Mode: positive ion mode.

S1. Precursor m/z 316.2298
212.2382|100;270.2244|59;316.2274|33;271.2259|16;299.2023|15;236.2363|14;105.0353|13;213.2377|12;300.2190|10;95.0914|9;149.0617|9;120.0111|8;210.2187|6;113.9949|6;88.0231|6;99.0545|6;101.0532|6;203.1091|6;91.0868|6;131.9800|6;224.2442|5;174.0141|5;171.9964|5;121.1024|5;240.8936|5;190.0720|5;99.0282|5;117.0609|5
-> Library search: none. No confident formula. Mass differences fit NH3 to 299.2023, CH2O2 to 270.2244. Low-mass fragments fit 99.0545 C4H7N2O+, 91.0868 C3H11N2O+. RT = 6.6 min

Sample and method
Sample origin: Mus musculus
Instrument: impact
Extract: methanol-water (1:1)
Material: caecum tissue
Health: healthy
Method: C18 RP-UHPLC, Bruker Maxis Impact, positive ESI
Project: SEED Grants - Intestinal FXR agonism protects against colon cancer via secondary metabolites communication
